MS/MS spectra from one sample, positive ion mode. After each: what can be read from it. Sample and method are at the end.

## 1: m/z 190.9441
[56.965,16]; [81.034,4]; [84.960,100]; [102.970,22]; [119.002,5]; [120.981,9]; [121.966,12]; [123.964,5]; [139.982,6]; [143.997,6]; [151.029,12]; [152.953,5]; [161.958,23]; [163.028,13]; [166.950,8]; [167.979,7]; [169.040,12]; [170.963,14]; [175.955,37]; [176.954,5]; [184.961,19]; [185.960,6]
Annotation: Reads as inorganic or metal-containing ion. Confidence 0.80. Retention 1.4 min.

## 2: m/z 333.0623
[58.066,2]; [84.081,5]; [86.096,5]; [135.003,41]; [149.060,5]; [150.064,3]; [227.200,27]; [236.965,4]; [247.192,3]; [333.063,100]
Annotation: The ion is C12H14N4NaO4S+. Another ion of the same compound would help confirm this. Retention 2.2 min.

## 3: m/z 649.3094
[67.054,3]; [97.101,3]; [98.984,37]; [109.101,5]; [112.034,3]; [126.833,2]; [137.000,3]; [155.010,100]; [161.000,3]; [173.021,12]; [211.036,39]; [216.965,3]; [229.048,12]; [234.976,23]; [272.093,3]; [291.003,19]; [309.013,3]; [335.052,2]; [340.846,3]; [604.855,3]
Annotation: Tentative composition C27H55O13P2+. Class: Glycerophospholipids. Confidence 0.61. Retention 2.3 min.
Peak formulas, by exact mass: 98.984 = H4O4P+ | 109.101 = C8H13+ | 155.010 = C3H8O5P+ | 173.021 = C3H10O6P+ | 211.036 = C6H12O6P+ | 229.048 = C6H14O7P+ | 234.976 = C3H9O8P2+ | 291.003 = C6H13O9P2+

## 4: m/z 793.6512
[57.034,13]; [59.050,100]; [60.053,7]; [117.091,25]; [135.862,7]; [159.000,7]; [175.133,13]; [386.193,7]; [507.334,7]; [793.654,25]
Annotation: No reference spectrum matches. No formula scored well. By mass alone: 117.091 C6H13O2+, 59.050 C3H7O+. Retention 3.7 min.

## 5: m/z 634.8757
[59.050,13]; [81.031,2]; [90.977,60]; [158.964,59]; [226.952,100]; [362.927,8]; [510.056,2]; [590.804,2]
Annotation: Reads as inorganic or metal-containing ion. Confidence 0.80. Retention 4.9 min.

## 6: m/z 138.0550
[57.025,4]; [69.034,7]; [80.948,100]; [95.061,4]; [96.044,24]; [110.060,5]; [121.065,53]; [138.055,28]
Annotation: The ion is C7H8NO2+. Possibly formed in the source. Retention 5.8 min.

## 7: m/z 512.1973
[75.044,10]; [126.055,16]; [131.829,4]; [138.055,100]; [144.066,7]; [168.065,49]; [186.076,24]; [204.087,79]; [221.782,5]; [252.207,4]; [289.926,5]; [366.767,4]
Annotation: Tentatively globo-H, CC(=O)NC1C(O)OC(CO)C(O)C1OC1OC(CO)C(O)C(O)C1OC1OC(C)C(O)C(O)C1O or a related isomer (C20H35NO15, [M+H-H2O]+). Class: Organooxygen compounds. Confidence 0.52. Retention 5.9 min.
Chance of each structure for C20H35NO15 [M+H-H2O]+: globo-H, CC(=O)NC1C(O)OC(CO)C(O)C1OC1OC(CO)C(O)C(O)C1OC1OC(C)C(O)C(O)C1O: 0.18 | Glycan Le-X Trisaccharide, CC(=O)NC1C(O)OC(CO)C(OC2OC(CO)C(O)C(O)C2O)C1OC1OC(C)C(O)C(O)C1O: 0.08 | Glycan Le-A Trisaccharide, CC(=O)NC1C(O)OC(CO)C(OC2OC(C)C(O)C(O)C2O)C1OC1OC(CO)C(O)C(O)C1O: 0.06 | none of these: 0.68
Peak formulas, by exact mass: 75.044 = C3H7O2+ | 126.055 = C6H8NO2+ | 138.055 = C7H8NO2+ | 144.066 = C6H10NO3+ | 168.065 = C8H10NO3+ | 186.076 = C8H12NO4+ | 204.087 = C8H14NO5+

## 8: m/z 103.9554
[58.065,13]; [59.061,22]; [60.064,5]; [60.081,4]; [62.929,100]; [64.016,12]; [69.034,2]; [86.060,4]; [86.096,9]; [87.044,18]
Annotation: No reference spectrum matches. No formula scored well. Retention 6.0 min.

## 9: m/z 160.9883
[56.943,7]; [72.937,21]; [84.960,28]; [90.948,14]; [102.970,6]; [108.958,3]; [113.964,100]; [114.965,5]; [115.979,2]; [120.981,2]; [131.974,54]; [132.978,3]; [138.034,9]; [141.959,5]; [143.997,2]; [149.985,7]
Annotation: Reads as inorganic or metal-containing ion. Confidence 0.80. Retention 6.7 min.

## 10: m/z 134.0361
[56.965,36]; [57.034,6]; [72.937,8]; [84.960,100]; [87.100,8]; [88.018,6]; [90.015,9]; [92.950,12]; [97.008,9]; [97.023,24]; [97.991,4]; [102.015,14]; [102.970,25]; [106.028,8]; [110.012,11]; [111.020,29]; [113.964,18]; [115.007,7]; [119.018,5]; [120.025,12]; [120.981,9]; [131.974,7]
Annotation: Reads as calcium adduct ion (CaC2H10N2O2+). Confidence 0.78. Retention 7.4 min.

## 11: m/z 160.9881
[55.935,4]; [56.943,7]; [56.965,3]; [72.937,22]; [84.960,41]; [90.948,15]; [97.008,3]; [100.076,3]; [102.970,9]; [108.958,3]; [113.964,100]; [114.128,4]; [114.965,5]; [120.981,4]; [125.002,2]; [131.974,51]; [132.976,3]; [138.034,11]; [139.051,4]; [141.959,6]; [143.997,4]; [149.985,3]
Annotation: Reads as inorganic or metal-containing ion. Confidence 0.80. Retention 7.5 min.

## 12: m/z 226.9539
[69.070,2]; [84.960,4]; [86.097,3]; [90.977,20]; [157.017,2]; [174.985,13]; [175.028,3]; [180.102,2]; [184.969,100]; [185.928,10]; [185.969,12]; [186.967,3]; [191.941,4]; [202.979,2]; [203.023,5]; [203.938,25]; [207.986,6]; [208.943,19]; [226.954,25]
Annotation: Reads as inorganic or metal-containing ion. Confidence 0.80. Retention 8.4 min.

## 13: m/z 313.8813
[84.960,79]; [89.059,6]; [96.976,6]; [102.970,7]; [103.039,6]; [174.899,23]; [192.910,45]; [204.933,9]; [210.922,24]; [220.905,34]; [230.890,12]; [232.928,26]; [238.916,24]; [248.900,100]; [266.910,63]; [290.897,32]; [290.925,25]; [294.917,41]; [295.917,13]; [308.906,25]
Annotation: Reads as inorganic or metal-containing ion. Confidence 0.80. Retention 8.5 min.

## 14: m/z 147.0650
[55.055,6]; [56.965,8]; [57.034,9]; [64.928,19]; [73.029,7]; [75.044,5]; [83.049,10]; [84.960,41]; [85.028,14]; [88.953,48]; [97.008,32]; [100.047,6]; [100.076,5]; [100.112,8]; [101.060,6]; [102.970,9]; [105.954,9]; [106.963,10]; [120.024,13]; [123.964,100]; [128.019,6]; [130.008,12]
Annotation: C6H11O4+; most likely C6H10O4 as [M+H]+. No structure assigned. Some main peaks are unassigned, so the spectrum may be mixed. Retention 9.1 min.

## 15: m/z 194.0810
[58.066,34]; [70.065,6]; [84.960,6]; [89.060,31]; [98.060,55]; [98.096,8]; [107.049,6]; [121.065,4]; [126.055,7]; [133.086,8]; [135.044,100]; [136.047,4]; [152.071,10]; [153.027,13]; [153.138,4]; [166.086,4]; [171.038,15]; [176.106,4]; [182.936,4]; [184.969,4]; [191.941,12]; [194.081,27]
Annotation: Tentative composition C10H12NO3+. This spectrum alone may not be enough to confirm it. Confidence 0.84. Retention 9.1 min.
Peak formulas, by exact mass: 58.066 = C3H8N+ loss of C7H4O3 | 70.065 = C4H8N+ loss of C6H4O3 | 89.060 = C4H9O2+ loss of C6H3NO | 98.060 = C5H8NO+ loss of C5H4O2 | 107.049 = C7H7O+ loss of C3H5NO2 | 126.055 = C6H8NO2+ loss of C4H4O | 135.044 = C8H7O2+ loss of C2H5NO | 152.071 = C8H10NO2+ loss of C2H2O | 166.086 = C9H12NO2+ loss of CO | 194.081 = precursor

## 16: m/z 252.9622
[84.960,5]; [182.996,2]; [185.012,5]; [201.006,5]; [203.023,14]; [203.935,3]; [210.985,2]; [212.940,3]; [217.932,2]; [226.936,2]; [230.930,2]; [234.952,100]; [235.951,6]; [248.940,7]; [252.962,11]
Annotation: Reads as inorganic or metal-containing ion. Confidence 0.80. Retention 9.4 min.

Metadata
Mass spectrometer: Q Exactive
Study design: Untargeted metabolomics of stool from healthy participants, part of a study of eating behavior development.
Run type: blank
Method: C18 RP-UHPLC, Q Exactive, positive mode
Project: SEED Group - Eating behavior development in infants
